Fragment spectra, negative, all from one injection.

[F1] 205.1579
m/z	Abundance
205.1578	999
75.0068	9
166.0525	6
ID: The ion is C14H21O-. A better scan would help confirm this. RT = 116 s CE 35.

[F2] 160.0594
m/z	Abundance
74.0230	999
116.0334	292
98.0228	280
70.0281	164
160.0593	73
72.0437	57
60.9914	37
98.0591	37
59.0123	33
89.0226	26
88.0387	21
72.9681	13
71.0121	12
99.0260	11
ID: Likely N-acetyl-threonine, CC(=O)NC(C(=O)O)C(C)O (C6H11NO4, [M-H]-). Some main peaks are unassigned, so the spectrum may be mixed. RT = 252 s CE 35.

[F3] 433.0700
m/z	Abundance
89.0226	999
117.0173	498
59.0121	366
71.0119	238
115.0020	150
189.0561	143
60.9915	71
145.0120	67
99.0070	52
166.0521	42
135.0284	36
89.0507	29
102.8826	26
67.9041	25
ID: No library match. No confident formula. RT = 252 s CE 35.

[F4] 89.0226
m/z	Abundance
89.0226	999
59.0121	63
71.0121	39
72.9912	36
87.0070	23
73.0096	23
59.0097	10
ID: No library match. No confident formula. Precursor loses H2O to 71.0121, CH2O to 59.0121. RT = 340 s CE 35.

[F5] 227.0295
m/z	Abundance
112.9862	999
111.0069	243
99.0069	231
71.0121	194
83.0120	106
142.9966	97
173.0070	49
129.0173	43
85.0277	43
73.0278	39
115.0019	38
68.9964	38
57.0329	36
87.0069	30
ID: Best ion formula, uncertain: C8H7N2O6-. This ion alone may not settle the call. Some main peaks are unassigned, so the spectrum may be mixed. The spectrum may be mixed. RT = 412 s CE 40.

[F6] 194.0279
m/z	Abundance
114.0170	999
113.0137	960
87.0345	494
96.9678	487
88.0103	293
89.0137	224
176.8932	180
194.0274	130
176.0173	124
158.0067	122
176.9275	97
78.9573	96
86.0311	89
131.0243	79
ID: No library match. No confident formula. Precursor loses H2O to 176.0173, 2 H2O to 158.0067. RT = 675 s CE 35.

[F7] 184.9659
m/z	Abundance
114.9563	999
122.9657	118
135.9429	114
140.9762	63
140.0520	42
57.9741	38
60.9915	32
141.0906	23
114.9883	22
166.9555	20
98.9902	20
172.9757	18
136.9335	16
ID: Likely inorganic or metal-containing ion. The spectrum may be mixed. RT = 867 s CE 35.

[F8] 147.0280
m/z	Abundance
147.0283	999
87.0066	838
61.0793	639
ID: Best ion formula, uncertain: C5H7O5-. A better scan would help confirm this. RT = 1025 s CE 35.

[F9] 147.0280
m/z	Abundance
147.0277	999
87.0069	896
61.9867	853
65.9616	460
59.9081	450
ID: Likely inorganic or metal-containing ion. RT = 1049 s CE 35.

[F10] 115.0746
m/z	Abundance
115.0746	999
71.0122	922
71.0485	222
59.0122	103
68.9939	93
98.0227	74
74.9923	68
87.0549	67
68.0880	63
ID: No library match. No confident formula. Low-mass fragments fit 87.0549 C3H7N2O-. The spectrum may be mixed. RT = 1076 s CE 35.

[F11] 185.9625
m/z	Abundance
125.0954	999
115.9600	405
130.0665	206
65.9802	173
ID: Likely inorganic or metal-containing ion. A better scan would help confirm this. RT = 1134 s CE 35.

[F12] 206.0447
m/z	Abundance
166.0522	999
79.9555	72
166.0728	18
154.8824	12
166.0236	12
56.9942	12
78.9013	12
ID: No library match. Formula candidates: C10H8NO4- (0% of fragment height). RT = 1579 s CE 35.

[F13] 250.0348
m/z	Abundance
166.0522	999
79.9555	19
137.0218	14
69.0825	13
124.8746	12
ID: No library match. Formula candidates: C11H8NO6- (68% of fragment height). The first would be C11H9NO6 as [M-H]-. RT = 1579 s CE 35.

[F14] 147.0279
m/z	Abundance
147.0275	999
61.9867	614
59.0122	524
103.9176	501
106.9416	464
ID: Likely inorganic or metal-containing ion. The spectrum may be mixed. RT = 1666 s CE 35.

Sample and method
Organism: Mus musculus
Mass spectrometer: Thermo Q Exactive Orbitrap
Study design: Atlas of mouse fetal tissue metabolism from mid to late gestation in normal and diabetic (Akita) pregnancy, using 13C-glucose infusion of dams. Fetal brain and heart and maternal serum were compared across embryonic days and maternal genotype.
Material: fetal brain
Treatment: 13C-glucose infusion of dam for 3 hours
Health: normal pregnancy (euglycemic)
Time: embryonic day 15
Genotype: wild type dam
Title: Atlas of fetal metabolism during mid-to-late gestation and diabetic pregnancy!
